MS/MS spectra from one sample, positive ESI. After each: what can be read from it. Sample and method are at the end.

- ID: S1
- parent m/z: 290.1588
m/z = 101.0229 ab = 999 annotation = C4H5O3+, m/z = 103.0305 ab = 111, m/z = 110.0706 ab = 179, m/z = 120.0798 ab = 157, m/z = 121.0848 ab = 109, m/z = 121.1010 ab = 76 annotation = C9H13+,
m/z = 125.0696 ab = 87, m/z = 129.0543 ab = 147 annotation = C6H9O3+, m/z = 130.0595 ab = 84, m/z = 132.0684 ab = 114, m/z = 133.0612 ab = 109, m/z = 138.9679 ab = 87,
m/z = 144.1019 ab = 420 annotation = C7H14NO2+, m/z = 147.0673 ab = 215 annotation = C9H9NO+•, m/z = 153.1354 ab = 119, m/z = 155.9715 ab = 76, m/z = 159.0287 ab = 157 annotation = C6H7O5+, m/z = 164.0104 ab = 76,
m/z = 172.0487 ab = 90, m/z = 172.8494 ab = 95, m/z = 183.0366 ab = 109, m/z = 187.9191 ab = 84, m/z = 190.8800 ab = 81, m/z = 196.8736 ab = 103,
m/z = 205.0305 ab = 89, m/z = 205.0421 ab = 98, m/z = 213.8669 ab = 104, m/z = 230.8504 ab = 87, m/z = 230.8660 ab = 117, m/z = 232.8251 ab = 87,
m/z = 236.2847 ab = 92, m/z = 258.8857 ab = 119, m/z = 260.1310 ab = 130, m/z = 264.1809 ab = 81, m/z = 267.2048 ab = 109, m/z = 290.1556 ab = 524
END
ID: Tentative composition C13H24NO6+. This scan alone may not settle the call. Retention 299 s. CE 15.

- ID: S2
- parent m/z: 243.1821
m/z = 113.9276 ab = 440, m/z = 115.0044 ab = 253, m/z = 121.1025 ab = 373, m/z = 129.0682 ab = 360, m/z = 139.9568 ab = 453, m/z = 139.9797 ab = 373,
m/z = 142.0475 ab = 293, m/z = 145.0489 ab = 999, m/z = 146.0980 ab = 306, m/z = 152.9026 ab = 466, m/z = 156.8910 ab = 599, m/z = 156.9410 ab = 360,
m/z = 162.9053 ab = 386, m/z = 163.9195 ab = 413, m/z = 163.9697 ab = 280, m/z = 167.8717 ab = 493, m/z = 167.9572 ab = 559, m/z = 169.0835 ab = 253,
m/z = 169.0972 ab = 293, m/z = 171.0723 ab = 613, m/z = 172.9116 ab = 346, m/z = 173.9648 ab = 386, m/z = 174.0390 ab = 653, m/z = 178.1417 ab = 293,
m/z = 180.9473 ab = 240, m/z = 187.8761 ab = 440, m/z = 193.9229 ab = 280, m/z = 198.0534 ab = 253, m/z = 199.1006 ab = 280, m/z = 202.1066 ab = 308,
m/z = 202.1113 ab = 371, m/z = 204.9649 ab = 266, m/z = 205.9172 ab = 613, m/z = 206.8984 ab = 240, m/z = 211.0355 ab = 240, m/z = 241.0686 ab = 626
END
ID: Fragments with one fitting formula: 169.0972 C8H13N2O2+. No confident formula. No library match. Retention 299 s. CE 15.

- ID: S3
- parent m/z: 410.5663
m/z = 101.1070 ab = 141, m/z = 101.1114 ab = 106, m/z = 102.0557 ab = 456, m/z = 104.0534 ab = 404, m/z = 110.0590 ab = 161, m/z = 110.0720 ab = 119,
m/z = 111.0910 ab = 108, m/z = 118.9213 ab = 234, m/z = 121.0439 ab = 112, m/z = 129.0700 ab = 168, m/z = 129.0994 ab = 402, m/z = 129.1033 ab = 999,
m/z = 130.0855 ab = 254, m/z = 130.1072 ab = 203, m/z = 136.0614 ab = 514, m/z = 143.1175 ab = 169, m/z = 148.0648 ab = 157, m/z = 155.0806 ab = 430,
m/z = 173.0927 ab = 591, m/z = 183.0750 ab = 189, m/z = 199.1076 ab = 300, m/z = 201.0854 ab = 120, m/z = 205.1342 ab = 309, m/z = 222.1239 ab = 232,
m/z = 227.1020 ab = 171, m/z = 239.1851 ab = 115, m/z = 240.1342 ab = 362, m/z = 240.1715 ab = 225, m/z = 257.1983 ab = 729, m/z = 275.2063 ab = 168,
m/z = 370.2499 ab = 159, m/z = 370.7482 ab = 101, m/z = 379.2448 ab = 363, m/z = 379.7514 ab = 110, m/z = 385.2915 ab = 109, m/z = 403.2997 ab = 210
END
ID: Likely multiply charged ion. This ion alone may not settle the call. The spectrum may be mixed. Retention 302 s. CE 15.

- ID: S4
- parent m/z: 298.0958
m/z = 119.0356 ab = 121 annotation = C5H3N4+, m/z = 136.0620 ab = 999 annotation = C5H6N5+ protonated adenine, m/z = 137.0646 ab = 67
END
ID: Likely 5'-methylthioadenosine, CSCC1OC(n2cnc3c(N)ncnc32)C(O)C1O (C11H15N5O3S, [M+H]+). Retention 311 s. CE 15.
Candidates for C11H15N5O3S [M+H]+, with the chance of each: 5'-methylthioadenosine, CSCC1OC(n2cnc3c(N)ncnc32)C(O)C1O (0.73); not listed (0.27)

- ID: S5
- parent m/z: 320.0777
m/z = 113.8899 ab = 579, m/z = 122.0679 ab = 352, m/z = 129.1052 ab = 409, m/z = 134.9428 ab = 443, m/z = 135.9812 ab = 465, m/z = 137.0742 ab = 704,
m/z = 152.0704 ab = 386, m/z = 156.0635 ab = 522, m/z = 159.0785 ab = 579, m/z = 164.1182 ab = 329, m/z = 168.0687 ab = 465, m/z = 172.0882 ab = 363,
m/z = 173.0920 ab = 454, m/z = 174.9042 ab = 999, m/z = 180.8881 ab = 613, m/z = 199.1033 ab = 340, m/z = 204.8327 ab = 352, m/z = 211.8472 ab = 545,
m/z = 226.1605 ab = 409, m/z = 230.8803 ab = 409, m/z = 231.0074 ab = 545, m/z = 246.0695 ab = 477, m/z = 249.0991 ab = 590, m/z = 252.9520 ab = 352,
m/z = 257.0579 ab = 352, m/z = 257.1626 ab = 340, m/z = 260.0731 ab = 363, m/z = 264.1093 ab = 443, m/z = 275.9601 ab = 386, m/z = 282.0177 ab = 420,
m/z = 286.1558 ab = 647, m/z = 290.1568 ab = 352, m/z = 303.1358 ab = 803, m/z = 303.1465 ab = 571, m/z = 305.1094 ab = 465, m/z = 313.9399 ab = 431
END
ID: The ion is C11H15N5NaO3S+. This ion alone may not settle the call. Much of the strong signal is not assigned to this ion. Retention 312 s. CE 15.

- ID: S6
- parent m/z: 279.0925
m/z = 103.0567 ab = 53, m/z = 104.9640 ab = 22, m/z = 115.8630 ab = 29, m/z = 120.0806 ab = 91, m/z = 123.0000 ab = 27, m/z = 129.0693 ab = 20,
m/z = 133.0221 ab = 22, m/z = 140.9642 ab = 25, m/z = 151.1193 ab = 25, m/z = 154.0770 ab = 41, m/z = 171.0341 ab = 61, m/z = 173.0511 ab = 183,
m/z = 174.0529 ab = 54, m/z = 176.0713 ab = 25, m/z = 178.0767 ab = 36, m/z = 178.1345 ab = 32, m/z = 179.9344 ab = 19, m/z = 180.9181 ab = 29,
m/z = 183.0345 ab = 106, m/z = 191.1022 ab = 20, m/z = 198.8616 ab = 30, m/z = 200.9205 ab = 25, m/z = 201.0462 ab = 999 annotation = C12H10OP+ (C6H6 lost), m/z = 202.0493 ab = 96,
m/z = 202.0559 ab = 25, m/z = 202.1069 ab = 23, m/z = 204.8305 ab = 20, m/z = 206.1498 ab = 51, m/z = 211.1312 ab = 20, m/z = 213.2005 ab = 26,
m/z = 218.1426 ab = 22, m/z = 220.0547 ab = 20, m/z = 241.1535 ab = 50, m/z = 242.1563 ab = 27, m/z = 272.1186 ab = 32, m/z = 279.0927 ab = 488 annotation = precursor
END
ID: [M+H]+ of C18H15OP; best candidate, uncertain: Triphenylphosphine oxide, O=P(c1ccccc1)(c1ccccc1)c1ccccc1. Class: Benzene and substituted derivatives. This scan alone may not settle the call. Retention 315 s. CE 15.
Candidates for C18H15OP [M+H]+, with the chance of each: Triphenylphosphine oxide, O=P(c1ccccc1)(c1ccccc1)c1ccccc1 (0.70); not listed (0.30)

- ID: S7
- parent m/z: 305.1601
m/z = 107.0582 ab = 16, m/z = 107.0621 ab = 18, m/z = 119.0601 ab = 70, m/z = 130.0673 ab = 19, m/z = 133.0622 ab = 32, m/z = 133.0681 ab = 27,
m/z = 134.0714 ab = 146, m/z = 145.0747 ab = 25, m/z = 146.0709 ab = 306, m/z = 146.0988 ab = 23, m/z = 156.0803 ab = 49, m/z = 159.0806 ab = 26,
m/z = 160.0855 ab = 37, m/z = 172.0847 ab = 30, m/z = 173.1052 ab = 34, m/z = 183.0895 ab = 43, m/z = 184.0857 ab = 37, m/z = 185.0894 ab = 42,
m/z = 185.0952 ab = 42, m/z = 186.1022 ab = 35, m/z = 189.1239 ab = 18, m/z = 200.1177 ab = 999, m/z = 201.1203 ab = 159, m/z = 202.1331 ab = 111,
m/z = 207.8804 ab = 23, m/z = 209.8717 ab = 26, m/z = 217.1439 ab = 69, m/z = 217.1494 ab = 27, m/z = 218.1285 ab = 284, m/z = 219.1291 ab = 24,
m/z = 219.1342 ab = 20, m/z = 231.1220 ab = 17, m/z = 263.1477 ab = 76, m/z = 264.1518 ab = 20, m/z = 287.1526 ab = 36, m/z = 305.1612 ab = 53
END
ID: Fragments with one fitting formula: 146.0709 C8H8N3+, 134.0714 C7H8N3+, 119.0601 C7H7N2+. Ranked ion formulas (unconfirmed): C15H21N4O3+ (64% of fragment height). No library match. Retention 315 s. CE 15.

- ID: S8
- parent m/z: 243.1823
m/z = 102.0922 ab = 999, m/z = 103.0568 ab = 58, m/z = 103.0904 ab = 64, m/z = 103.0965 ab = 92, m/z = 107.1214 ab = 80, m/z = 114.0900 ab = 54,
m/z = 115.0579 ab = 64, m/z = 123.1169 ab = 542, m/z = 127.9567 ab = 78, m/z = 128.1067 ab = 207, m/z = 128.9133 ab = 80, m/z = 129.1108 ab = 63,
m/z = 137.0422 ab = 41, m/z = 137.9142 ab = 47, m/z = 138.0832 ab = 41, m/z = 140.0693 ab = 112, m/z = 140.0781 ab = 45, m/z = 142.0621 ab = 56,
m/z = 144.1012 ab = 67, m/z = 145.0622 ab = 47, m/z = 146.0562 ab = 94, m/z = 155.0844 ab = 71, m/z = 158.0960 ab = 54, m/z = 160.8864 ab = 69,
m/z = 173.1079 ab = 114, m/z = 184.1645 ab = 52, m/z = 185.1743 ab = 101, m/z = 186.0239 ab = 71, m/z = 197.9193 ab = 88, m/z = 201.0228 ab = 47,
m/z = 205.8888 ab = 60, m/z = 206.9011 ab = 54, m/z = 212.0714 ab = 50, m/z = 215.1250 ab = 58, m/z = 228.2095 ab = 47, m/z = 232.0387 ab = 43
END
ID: Fragments with one fitting formula: 123.1169 C9H15+, 102.0922 C5H12NO+. No confident formula. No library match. Retention 319 s. CE 15.

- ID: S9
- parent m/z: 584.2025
m/z = 115.0860 ab = 99 annotation = C5H11N2O+, m/z = 118.0339 ab = 83, m/z = 120.0448 ab = 82 annotation = C7H6NO+, m/z = 131.0460 ab = 78 annotation = C4H7N2O3+, m/z = 132.0765 ab = 65 annotation = C4H10N3O2+, m/z = 147.0599 ab = 328,
m/z = 149.0761 ab = 77, m/z = 177.0332 ab = 156, m/z = 181.0615 ab = 88 annotation = C8H9N2O3+, m/z = 185.0372 ab = 120 annotation = C7H9N2O2S+, m/z = 204.0584 ab = 58, m/z = 231.0389 ab = 189,
m/z = 231.0463 ab = 120, m/z = 257.0765 ab = 58 annotation = C10H13N2O6+, m/z = 264.1322 ab = 89 annotation = C9H22N5S2+, m/z = 290.0568 ab = 62, m/z = 293.1007 ab = 61, m/z = 296.0715 ab = 73,
m/z = 324.9607 ab = 63, m/z = 325.0982 ab = 999, m/z = 326.1004 ab = 151, m/z = 379.1078 ab = 69, m/z = 380.1114 ab = 83, m/z = 381.2639 ab = 72,
m/z = 437.1472 ab = 110, m/z = 437.1581 ab = 120 annotation = C17H29N2O9S+, m/z = 438.1532 ab = 59, m/z = 452.7055 ab = 67, m/z = 454.1368 ab = 120 annotation = C15H26N4O10S+•, m/z = 456.1404 ab = 75 annotation = C14H26N5O10S+,
m/z = 463.0116 ab = 69, m/z = 548.9426 ab = 58, m/z = 566.1957 ab = 69 annotation = C21H36N5O9S2+ (H2O lost), m/z = 576.5590 ab = 74, m/z = 578.9771 ab = 72, m/z = 580.0569 ab = 113
END
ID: C21H38N5O10S2+; most likely C21H37N5O10S2 as [M+H]+. No structure assigned. This scan alone may not settle the call. Retention 320 s. CE 15.
Candidates for C21H37N5O10S2 [M+H]+, with the chance of each: CC(C)(CO)C(O)C(=O)NCCC(=O)NCCSSCC(NC(=O)CCC(N)C(=O)O)C(=O)NCC(=O)O (in silico) (0.16); not listed (0.84)

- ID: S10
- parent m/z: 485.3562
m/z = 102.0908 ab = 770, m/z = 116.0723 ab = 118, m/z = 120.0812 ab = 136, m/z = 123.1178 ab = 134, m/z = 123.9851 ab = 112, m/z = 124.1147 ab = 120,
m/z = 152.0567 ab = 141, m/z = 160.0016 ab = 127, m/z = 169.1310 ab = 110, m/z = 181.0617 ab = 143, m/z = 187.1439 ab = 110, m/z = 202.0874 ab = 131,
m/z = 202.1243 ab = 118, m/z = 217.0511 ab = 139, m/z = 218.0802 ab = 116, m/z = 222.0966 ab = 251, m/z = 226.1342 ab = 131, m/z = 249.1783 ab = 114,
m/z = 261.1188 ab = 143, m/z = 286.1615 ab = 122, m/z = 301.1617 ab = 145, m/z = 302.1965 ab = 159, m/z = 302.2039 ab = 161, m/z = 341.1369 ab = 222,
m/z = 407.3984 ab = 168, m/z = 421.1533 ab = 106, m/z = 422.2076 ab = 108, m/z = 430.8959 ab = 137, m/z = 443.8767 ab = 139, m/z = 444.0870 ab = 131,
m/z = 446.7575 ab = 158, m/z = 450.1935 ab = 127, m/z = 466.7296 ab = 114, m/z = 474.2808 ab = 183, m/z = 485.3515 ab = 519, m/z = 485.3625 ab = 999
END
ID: Tentative composition C26H49N2O6+. The call may need more than this one scan. The spectrum may be mixed. Retention 320 s. CE 15.

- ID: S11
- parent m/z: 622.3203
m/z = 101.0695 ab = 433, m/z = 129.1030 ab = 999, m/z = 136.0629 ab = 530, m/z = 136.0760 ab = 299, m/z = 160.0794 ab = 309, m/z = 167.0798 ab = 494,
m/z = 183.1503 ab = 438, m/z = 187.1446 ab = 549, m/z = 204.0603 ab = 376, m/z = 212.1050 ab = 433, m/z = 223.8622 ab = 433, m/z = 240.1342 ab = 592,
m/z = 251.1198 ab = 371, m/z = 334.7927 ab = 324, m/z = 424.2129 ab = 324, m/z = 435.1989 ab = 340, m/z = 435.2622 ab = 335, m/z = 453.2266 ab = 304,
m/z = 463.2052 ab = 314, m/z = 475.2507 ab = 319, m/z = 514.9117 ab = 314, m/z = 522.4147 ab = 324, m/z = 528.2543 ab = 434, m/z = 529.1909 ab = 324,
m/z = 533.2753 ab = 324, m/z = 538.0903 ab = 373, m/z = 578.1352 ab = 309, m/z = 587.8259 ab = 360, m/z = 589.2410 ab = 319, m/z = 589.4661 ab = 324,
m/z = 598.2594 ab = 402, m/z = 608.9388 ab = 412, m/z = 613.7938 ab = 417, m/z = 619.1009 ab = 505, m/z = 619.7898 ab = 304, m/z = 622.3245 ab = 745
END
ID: Likely multiply charged ion. This ion alone may not settle the call. The spectrum may be mixed. Retention 324 s. CE 15.

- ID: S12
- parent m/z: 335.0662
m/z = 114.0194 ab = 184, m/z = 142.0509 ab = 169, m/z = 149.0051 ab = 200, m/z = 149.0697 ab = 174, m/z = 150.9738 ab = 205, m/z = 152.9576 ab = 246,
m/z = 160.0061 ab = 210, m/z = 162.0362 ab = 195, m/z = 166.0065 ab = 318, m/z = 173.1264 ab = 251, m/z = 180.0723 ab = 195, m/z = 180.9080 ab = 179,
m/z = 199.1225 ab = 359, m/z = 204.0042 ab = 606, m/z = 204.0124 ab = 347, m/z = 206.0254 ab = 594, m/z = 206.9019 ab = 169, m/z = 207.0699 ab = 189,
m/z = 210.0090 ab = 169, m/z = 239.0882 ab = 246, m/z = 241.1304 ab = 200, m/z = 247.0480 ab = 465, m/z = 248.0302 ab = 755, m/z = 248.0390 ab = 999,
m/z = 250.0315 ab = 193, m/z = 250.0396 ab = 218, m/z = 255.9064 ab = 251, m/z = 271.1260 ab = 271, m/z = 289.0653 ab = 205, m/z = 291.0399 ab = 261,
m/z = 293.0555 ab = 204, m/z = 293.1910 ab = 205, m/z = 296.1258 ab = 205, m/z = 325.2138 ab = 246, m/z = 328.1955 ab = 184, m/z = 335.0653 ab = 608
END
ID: Tentative composition C13H16N2NaO5S+. Retention 328 s. CE 15.

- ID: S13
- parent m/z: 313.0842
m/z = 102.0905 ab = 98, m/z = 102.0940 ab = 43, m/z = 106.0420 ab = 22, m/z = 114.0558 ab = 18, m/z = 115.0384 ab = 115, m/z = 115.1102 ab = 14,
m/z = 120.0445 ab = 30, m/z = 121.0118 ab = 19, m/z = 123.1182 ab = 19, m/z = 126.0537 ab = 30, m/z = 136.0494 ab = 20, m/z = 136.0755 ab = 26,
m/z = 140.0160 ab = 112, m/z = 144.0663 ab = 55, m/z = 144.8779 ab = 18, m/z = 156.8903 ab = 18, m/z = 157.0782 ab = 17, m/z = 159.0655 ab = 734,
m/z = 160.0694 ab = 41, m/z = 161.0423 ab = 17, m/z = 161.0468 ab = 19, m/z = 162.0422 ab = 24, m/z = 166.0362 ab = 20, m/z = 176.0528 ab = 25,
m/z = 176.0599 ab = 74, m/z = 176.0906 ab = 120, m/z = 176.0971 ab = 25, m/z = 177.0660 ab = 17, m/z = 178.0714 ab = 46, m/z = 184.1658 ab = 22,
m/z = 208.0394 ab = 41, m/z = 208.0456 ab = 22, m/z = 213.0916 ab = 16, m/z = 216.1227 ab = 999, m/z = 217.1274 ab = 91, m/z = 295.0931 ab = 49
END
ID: The ion is C13H17N2O5S+. This scan alone may not settle the call. Retention 330 s. CE 15.

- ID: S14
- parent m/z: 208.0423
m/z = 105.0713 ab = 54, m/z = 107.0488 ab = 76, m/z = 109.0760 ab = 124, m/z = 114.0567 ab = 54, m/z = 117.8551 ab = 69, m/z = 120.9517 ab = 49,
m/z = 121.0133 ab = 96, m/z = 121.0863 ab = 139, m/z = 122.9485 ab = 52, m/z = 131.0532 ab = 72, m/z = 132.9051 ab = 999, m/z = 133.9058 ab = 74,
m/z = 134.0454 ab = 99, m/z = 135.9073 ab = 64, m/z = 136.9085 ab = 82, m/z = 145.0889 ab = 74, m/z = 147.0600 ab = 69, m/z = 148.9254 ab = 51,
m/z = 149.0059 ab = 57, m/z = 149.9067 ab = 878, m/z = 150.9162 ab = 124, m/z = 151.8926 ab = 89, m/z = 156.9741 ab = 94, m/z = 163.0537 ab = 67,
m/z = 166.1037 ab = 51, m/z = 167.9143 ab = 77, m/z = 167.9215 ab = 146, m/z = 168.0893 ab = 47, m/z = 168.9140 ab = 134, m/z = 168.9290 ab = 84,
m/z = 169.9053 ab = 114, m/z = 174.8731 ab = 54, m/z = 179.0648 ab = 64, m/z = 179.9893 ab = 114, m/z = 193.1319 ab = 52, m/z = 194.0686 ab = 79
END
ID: No confident formula. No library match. Retention 330 s. CE 15.

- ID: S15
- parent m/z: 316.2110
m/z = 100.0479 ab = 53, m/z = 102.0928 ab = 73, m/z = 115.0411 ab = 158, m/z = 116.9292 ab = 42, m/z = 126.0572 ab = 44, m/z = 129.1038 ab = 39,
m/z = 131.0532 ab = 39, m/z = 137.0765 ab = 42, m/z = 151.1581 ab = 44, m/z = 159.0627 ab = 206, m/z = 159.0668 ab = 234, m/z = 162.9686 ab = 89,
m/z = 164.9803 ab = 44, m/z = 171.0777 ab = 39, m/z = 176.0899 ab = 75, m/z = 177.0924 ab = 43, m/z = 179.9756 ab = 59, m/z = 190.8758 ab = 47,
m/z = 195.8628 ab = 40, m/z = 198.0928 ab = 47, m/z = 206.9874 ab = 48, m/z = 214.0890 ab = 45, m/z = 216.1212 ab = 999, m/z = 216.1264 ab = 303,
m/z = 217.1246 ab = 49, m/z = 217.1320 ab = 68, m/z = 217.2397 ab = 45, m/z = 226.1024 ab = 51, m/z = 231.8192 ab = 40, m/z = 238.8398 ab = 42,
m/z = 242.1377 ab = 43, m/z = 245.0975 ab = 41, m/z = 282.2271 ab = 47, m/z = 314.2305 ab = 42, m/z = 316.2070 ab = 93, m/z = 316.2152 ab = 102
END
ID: The ion is C16H30NO5+. This scan alone may not settle the call. Retention 332 s. CE 15.

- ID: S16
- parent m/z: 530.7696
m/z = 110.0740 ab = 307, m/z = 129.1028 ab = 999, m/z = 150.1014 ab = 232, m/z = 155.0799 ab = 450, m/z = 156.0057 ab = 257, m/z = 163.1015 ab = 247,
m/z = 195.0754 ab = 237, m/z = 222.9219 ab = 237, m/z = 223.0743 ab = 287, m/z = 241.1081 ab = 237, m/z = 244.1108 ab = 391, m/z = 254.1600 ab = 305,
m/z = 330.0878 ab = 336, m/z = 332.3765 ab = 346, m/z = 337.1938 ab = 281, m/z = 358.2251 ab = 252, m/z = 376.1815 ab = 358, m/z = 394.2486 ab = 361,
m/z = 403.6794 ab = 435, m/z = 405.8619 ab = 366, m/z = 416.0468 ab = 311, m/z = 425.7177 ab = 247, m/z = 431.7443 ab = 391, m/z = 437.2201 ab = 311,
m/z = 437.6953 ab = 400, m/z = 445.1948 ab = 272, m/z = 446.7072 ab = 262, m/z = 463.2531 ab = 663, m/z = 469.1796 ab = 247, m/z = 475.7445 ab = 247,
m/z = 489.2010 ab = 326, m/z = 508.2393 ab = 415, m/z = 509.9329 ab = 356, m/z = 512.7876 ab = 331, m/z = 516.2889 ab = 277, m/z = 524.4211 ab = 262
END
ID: Fragments with one fitting formula: 129.1028 C6H13N2O+. No confident formula. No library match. The spectrum may be mixed. Retention 333 s. CE 15.

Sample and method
MS platform: Waters SYNAPT G2-S
